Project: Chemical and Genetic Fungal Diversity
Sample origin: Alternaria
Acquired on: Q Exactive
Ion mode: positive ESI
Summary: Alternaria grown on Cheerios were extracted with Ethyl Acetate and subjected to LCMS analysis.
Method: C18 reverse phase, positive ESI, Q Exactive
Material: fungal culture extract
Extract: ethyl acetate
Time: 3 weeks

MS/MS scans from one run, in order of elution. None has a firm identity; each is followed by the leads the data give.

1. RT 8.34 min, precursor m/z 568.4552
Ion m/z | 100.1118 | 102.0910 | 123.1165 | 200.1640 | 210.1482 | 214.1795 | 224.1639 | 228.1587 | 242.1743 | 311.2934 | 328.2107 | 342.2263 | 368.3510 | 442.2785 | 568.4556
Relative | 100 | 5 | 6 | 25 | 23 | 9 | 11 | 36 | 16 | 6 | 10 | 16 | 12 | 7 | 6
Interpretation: Ion formula C33H62NO6+; adduct and structure open. Likely class: Fatty Acyls. A better scan would help confirm this.
Peak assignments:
- 568.4556 C33H62NO6+ (precursor)
- 368.3510 C23H46NO2+
- 342.2263 C18H32NO5+
- 328.2107 C17H30NO5+
- 311.2934 C20H39O2+
- 242.1743 C13H24NO3+
- 228.1587 C12H22NO3+
- 224.1639 C13H22NO2+
- 214.1795 C12H24NO2+
- 210.1482 C12H20NO2+
- 200.1640 C11H22NO2+
- 123.1165 C9H15+
- 102.0910 C5H12NO+
- 100.1118 C6H14N+

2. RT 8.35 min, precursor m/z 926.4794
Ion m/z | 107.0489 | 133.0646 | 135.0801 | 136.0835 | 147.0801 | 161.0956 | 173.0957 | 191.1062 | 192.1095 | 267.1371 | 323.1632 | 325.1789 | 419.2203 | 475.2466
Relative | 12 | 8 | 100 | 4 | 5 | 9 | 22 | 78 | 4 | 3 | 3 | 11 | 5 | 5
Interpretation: Tentatively CC(C)(c1ccc(OCC(O)COc2ccc(C(C)(C)c3ccc(OCC4CO4)cc3)cc2)cc1)c1ccc(OCC(O)COc2ccc(C(C)(C)c3ccc(OCC4CO4)cc3)cc2)cc1 (C57H64O10, [M+NH4]+). Likely class: Benzene and substituted derivatives.
Peak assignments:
- 475.2466 C30H35O5+
- 419.2203 C27H31O4+
- 325.1789 C21H25O3+
- 191.1062 C12H15O2+
- 173.0957 C12H13O+
- 161.0956 C11H13O+
- 147.0801 C10H11O+
- 135.0801 C9H11O+
- 133.0646 C9H9O+
- 107.0489 C7H7O+
Candidates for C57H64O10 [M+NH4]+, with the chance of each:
- CC(C)(c1ccc(OCC(O)COc2ccc(C(C)(C)c3ccc(OCC4CO4)cc3)cc2)cc1)c1ccc(OCC(O)COc2ccc(C(C)(C)c3ccc(OCC4CO4)cc3)cc2)cc1, p=65%
- other, p=35%

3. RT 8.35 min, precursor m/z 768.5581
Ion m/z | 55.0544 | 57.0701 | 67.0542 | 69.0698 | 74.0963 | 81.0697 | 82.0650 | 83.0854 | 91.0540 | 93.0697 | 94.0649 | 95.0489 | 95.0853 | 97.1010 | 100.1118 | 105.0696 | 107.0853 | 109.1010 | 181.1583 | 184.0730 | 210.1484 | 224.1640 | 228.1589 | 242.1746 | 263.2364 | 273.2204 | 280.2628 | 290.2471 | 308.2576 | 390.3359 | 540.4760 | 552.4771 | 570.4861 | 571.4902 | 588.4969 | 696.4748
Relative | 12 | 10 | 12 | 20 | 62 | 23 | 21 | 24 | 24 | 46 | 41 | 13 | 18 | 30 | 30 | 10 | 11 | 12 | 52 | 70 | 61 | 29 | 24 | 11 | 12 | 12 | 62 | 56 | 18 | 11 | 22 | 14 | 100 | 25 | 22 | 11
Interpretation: Losses from the precursor: C6H12O6 to 588.4969. Low-mass fragments fit 109.1010 C8H13+, 107.0853 C8H11+, 105.0696 C8H9+, 100.1118 C6H14N+, 97.1010 C7H13+, 95.0853 C7H11+, 95.0489 C6H7O+, 94.0649 C6H8N+, 93.0697 C7H9+, 91.0540 C7H7+, 83.0854 C6H11+, 82.0650 C5H8N+, 81.0697 C6H9+, 74.0963 C4H12N+, 69.0698 C5H9+, 67.0542 C5H7+, 57.0701 C4H9+, 55.0544 C4H7+.

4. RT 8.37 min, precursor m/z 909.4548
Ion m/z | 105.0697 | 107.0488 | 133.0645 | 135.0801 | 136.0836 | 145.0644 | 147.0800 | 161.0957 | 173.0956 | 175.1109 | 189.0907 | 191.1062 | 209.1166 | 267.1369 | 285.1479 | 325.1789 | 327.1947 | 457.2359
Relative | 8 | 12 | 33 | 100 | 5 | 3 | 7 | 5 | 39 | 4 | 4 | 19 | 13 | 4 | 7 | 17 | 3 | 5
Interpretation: Tentatively CC(C)(c1ccc(OCC(O)COc2ccc(C(C)(C)c3ccc(OCC4CO4)cc3)cc2)cc1)c1ccc(OCC(O)COc2ccc(C(C)(C)c3ccc(OCC4CO4)cc3)cc2)cc1 (C57H64O10, [M+H]+).
Peak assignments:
- 457.2359 C30H33O4+
- 325.1789 C21H25O3+
- 285.1479 C18H21O3+
- 267.1369 C18H19O2+
- 209.1166 C12H17O3+
- 191.1062 C12H15O2+
- 173.0956 C12H13O+
- 161.0957 C11H13O+
- 147.0800 C10H11O+
- 135.0801 C9H11O+
- 133.0645 C9H9O+
- 107.0488 C7H7O+
- 105.0697 C8H9+
Candidates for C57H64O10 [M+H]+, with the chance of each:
- CC(C)(c1ccc(OCC(O)COc2ccc(C(C)(C)c3ccc(OCC4CO4)cc3)cc2)cc1)c1ccc(OCC(O)COc2ccc(C(C)(C)c3ccc(OCC4CO4)cc3)cc2)cc1, p=56%
- other, p=44%

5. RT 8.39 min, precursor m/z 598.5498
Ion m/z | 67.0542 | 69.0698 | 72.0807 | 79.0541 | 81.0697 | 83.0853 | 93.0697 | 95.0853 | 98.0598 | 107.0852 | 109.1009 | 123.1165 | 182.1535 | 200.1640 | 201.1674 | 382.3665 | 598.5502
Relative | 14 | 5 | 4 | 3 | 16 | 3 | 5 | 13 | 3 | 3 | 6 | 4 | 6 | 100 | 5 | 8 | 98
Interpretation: Low-mass fragments fit 109.1009 C8H13+, 95.0853 C7H11+, 81.0697 C6H9+, 67.0542 C5H7+. Tentative formulas, best first: C35H72N3O4+ (96% of fragment height).

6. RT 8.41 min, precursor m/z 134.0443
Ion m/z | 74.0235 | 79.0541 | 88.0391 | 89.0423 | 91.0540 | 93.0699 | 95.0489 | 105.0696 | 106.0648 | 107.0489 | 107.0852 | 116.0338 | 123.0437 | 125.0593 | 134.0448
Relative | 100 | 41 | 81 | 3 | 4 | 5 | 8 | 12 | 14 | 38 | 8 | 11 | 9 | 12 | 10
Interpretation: Tentatively Aspartic acid, NC(CC(=O)O)C(=O)O (C4H7NO4, [M+H]+). Likely class: Carboxylic acids and derivatives.
Peak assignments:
- 134.0448 C4H8NO4+ (precursor)
- 116.0338 C4H6NO3+ (H2O lost)
- 88.0391 C3H6NO2+ (CH2O2 lost)
- 74.0235 C2H4NO2+ (C2H4O2 lost)
Candidates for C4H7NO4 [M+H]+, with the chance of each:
- Aspartic acid, NC(CC(=O)O)C(=O)O, p=56%
- 2-acetyloxy-2-aminoacetic acid, CC(=O)OC(N)C(=O)O, p=3%
- other, p=41%

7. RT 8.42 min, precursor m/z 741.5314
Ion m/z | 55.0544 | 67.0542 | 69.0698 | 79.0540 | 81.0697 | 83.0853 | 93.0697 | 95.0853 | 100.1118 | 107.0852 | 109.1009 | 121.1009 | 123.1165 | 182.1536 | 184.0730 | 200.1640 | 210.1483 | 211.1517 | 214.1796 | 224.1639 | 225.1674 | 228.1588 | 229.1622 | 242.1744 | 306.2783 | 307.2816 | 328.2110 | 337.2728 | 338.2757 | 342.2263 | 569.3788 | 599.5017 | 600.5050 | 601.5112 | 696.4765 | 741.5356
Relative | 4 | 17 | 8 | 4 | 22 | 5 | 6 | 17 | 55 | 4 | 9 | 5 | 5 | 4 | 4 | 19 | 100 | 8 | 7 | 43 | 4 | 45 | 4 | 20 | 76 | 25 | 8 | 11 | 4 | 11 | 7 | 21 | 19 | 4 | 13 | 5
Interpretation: C39H73N4O9+; most likely C39H69N3O9 as [M+NH4]+. No structure assigned.
Peak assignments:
- 741.5356 C39H73N4O9+ (precursor)
- 696.4765 C37H66N3O9+ (C2H7N lost)
- 599.5017 C37H65N3O3+•
- 569.3788 C30H53N2O8+ (C9H20N2O lost)
- 342.2263 C18H32NO5+
- 337.2728 C21H37O3+
- 328.2110 C17H30NO5+
- 306.2783 C20H36NO+
- 242.1744 C13H24NO3+
- 228.1588 C12H22NO3+
- 224.1639 C13H22NO2+
- 214.1796 C12H24NO2+
- 210.1483 C12H20NO2+
- 200.1640 C11H22NO2+
- 123.1165 C9H15+
- 121.1009 C9H13+
- 109.1009 C8H13+
- 107.0852 C8H11+
- 100.1118 C6H14N+
- 95.0853 C7H11+
- 93.0697 C7H9+
- 83.0853 C6H11+
- 81.0697 C6H9+
- 79.0540 C6H7+
- 69.0698 C5H9+
- 67.0542 C5H7+

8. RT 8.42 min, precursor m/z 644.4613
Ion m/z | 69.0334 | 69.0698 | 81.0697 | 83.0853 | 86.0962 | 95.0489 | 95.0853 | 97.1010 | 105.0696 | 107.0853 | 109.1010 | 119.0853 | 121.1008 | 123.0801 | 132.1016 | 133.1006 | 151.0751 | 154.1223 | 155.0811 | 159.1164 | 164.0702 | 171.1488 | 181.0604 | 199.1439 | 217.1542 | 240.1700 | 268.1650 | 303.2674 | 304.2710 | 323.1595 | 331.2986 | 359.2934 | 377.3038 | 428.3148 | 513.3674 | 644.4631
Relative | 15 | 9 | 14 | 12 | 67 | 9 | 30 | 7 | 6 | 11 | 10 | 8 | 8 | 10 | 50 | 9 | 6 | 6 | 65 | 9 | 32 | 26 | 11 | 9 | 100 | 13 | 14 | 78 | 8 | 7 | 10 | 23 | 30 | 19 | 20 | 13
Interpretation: C37H62N3O6+; most likely C37H61N3O6 as [M+H]+. No structure assigned.
Peak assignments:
- 644.4631 C37H62N3O6+ (precursor)
- 513.3674 C31H49N2O4+ (C6H13NO2 lost)
- 428.3148 C27H42NO3+
- 377.3038 C24H41O3+
- 359.2934 C24H39O2+
- 331.2986 C23H39O+
- 323.1595 C16H23N2O5+
- 303.2674 C21H35O+
- 268.1650 C13H22N3O3+
- 240.1700 C12H22N3O2+
- 217.1542 C10H21N2O3+
- 199.1439 C10H19N2O2+
- 181.0604 C8H9N2O3+
- 171.1488 C9H19N2O+
- 164.0702 C9H10NO2+
- 159.1164 C12H15+
- 155.0811 C7H11N2O2+
- 154.1223 C9H16NO+
- 151.0751 C9H11O2+
- 133.1006 C10H13+
- 132.1016 C6H14NO2+
- 123.0801 C8H11O+
- 121.1008 C9H13+
- 119.0853 C9H11+
- 109.1010 C8H13+
- 107.0853 C8H11+
- 105.0696 C8H9+
- 97.1010 C7H13+
- 95.0853 C7H11+
- 95.0489 C6H7O+
- 86.0962 C5H12N+
- 83.0853 C6H11+
- 81.0697 C6H9+
- 69.0698 C5H9+
- 69.0334 C4H5O+

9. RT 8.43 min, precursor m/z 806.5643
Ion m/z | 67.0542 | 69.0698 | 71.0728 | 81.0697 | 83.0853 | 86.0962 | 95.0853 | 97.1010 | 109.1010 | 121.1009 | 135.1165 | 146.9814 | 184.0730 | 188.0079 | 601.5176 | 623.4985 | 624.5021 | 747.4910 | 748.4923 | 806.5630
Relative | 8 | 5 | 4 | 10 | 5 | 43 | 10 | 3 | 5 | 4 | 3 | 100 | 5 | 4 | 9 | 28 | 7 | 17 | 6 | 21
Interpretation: C44H82NNaO8P+; most likely C44H82NO8P as [M+Na]+. No structure assigned. Likely class: Glycerophospholipids.
Peak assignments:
- 806.5630 C44H82NNaO8P+ (precursor)
- 747.4910 C41H73NaO8P+ (C3H9N lost)
- 146.9814 C2H5NaO4P+
- 109.1010 C8H13+
- 95.0853 C7H11+
- 86.0962 C5H12N+
- 83.0853 C6H11+
- 81.0697 C6H9+
- 69.0698 C5H9+
- 67.0542 C5H7+

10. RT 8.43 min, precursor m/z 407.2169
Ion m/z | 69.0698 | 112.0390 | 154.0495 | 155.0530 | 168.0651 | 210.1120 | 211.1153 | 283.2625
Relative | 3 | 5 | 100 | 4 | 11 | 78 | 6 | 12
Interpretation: Low-mass fragments fit 168.0651 C8H10NO3+, 154.0495 C7H8NO3+. Tentative formulas, best first: C21H31N2O6+ (76% of fragment height).

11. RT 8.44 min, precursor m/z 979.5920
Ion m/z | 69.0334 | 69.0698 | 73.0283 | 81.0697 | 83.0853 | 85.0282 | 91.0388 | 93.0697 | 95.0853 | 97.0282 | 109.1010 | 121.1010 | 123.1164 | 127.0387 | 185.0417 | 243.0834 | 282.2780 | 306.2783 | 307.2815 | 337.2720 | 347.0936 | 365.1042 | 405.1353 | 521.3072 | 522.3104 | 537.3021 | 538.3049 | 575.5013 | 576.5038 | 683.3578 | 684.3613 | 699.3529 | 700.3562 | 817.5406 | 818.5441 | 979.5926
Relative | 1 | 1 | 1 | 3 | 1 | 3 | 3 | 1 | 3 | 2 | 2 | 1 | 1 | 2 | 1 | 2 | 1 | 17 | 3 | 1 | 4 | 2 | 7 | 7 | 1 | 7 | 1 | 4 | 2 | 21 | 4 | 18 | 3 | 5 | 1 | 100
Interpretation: Losses from the precursor: C6H10O5 to 817.5406. Low-mass fragments fit 127.0387 C6H7O3+, 109.1010 C8H13+, 97.0282 C5H5O2+, 95.0853 C7H11+, 91.0388 C3H7O3+, 85.0282 C4H5O2+, 83.0853 C6H11+, 81.0697 C6H9+, 73.0283 C3H5O2+, 69.0334 C4H5O+.

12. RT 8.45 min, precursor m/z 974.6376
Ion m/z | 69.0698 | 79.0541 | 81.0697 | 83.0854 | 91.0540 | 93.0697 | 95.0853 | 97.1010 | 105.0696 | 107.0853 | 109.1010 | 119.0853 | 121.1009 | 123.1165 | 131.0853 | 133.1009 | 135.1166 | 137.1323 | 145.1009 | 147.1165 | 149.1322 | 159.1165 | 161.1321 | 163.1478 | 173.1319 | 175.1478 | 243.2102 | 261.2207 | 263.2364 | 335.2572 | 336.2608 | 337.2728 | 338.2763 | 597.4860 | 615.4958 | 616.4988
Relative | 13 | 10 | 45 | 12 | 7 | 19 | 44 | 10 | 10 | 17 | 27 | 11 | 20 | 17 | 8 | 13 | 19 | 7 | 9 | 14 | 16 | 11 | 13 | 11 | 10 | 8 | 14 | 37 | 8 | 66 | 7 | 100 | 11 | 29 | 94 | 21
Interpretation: Low-mass fragments fit 173.1319 C13H17+, 163.1478 C12H19+, 161.1321 C12H17+, 159.1165 C12H15+, 149.1322 C11H17+, 147.1165 C11H15+, 145.1009 C11H13+, 137.1323 C10H17+, 135.1166 C10H15+, 133.1009 C10H13+, 131.0853 C10H11+, 123.1165 C9H15+, 121.1009 C9H13+, 119.0853 C9H11+, 109.1010 C8H13+, 107.0853 C8H11+, 105.0696 C8H9+, 97.1010 C7H13+, 95.0853 C7H11+, 93.0697 C7H9+, 91.0540 C7H7+, 83.0854 C6H11+, 81.0697 C6H9+, 79.0541 C6H7+, 69.0698 C5H9+.

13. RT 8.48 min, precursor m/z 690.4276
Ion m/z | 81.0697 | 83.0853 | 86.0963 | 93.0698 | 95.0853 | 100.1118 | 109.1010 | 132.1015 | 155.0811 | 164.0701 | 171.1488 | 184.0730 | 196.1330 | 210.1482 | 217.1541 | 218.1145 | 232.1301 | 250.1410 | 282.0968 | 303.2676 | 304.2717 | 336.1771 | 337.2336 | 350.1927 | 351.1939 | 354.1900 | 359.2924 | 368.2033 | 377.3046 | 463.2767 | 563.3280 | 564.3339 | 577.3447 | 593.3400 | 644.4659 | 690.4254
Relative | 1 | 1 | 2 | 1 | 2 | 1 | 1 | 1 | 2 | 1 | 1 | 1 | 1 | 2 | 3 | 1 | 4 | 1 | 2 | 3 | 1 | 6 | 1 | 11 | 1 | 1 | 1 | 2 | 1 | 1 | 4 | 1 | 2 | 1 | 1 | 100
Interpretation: C35H61N3NaO9+; most likely C35H61N3O9 as [M+Na]+. No structure assigned. Likely class: Peptidomimetics.
Peak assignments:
- 690.4254 C35H61N3NaO9+ (precursor)
- 563.3280 C28H48N2NaO8+ (C7H13NO lost)
- 463.2767 C23H40N2NaO6+
- 377.3046 C24H41O3+
- 354.1900 C18H28NO6+
- 303.2676 C21H35O+
- 282.0968 C13H16NO6+
- 250.1410 C12H21NNaO3+
- 232.1301 C12H19NNaO2+
- 218.1145 C11H17NNaO2+
- 217.1541 C10H21N2O3+
- 210.1482 C12H20NO2+
- 196.1330 C11H18NO2+
- 184.0730 C10H11NNaO+
- 171.1488 C9H19N2O+
- 164.0701 C9H10NO2+
- 155.0811 C7H11N2O2+
- 132.1015 C6H14NO2+
- 109.1010 C8H13+
- 100.1118 C6H14N+
- 95.0853 C7H11+
- 93.0698 C7H9+
- 86.0963 C5H12N+
- 83.0853 C6H11+
- 81.0697 C6H9+
Candidates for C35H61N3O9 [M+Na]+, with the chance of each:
- Enniatin A1, CCC(C)C1C(=O)OC(C(C)C)C(=O)N(C)C(C(C)CC)C(=O)OC(C(C)C)C(=O)N(C)C(C(C)C)C(=O)OC(C(C)C)C(=O)N1C, p=33%
- CCC(C)C1OC(=O)C(C(C)C)N(C)C(=O)C(C(C)C)OC(=O)C(CC(C)C)N(C)C(=O)C(C(C)C)OC(=O)C(C(C)C)N(C)C1=O, p=8%
- CCC(C)C1C(=O)OC(C(C)C)C(=O)N(C)C(CC(C)C)C(=O)OC(C(C)C)C(=O)N(C)C(C(C)C)C(=O)OC(C(C)C)C(=O)N1C, p=6%
- Enniatin E, CCC(C)C1C(=O)OC(C(C)C)C(=O)N(C)C(C(C)C)C(=O)OC(C(C)C)C(=O)N(C)C(CC(C)C)C(=O)OC(C(C)C)C(=O)N1C, p=5%
- other, p=48%

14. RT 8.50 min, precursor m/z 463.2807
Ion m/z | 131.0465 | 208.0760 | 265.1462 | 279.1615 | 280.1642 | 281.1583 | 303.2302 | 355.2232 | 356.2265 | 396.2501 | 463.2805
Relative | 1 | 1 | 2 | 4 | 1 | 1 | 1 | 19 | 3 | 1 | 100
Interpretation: C28H40NaO4+; most likely C28H40O4 as [M+Na]+. No structure assigned.
Peak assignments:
- 463.2805 C28H40NaO4+ (precursor)
- 355.2232 C21H32NaO3+ (C7H8O lost)
- 303.2302 C20H31O2+ (C8H9NaO2 lost)
- 131.0465 C7H8NaO+
Candidates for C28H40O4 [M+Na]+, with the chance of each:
- Jiangxienone, CC(C)C(C)C=CC(C)C1CCC2C(=CC(=O)OC3(C)CCC=CC3=O)C(=O)CCC21C, p=48%
- other, p=52%

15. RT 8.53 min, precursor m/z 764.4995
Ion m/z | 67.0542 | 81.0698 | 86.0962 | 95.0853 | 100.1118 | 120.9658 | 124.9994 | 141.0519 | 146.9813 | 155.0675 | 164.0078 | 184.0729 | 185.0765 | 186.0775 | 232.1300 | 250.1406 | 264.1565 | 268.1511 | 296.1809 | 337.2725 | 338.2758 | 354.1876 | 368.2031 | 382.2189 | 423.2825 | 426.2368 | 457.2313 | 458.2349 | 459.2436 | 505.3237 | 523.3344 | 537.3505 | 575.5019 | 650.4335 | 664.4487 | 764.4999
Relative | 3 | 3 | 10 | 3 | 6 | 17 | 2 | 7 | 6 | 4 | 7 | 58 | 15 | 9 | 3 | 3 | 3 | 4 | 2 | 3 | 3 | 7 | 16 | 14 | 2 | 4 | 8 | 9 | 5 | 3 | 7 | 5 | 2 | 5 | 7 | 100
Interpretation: Low-mass fragments fit 100.1118 C6H14N+, 95.0853 C7H11+, 86.0962 C5H12N+, 81.0698 C6H9+, 67.0542 C5H7+.

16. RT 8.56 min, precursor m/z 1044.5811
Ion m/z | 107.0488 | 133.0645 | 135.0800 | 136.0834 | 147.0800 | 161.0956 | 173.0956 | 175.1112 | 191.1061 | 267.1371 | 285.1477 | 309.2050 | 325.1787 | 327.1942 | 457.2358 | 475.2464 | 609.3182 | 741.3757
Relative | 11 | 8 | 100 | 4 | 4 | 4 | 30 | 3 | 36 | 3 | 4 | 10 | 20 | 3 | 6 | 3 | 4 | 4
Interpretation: C63H82NO12+; most likely C63H78O12 as [M+NH4]+. No structure assigned.
Peak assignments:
- 457.2358 C30H33O4+
- 325.1787 C21H25O3+
- 309.2050 C18H29O4+
- 191.1061 C12H15O2+
- 173.0956 C12H13O+
- 135.0800 C9H11O+
- 133.0645 C9H9O+
- 107.0488 C7H7O+
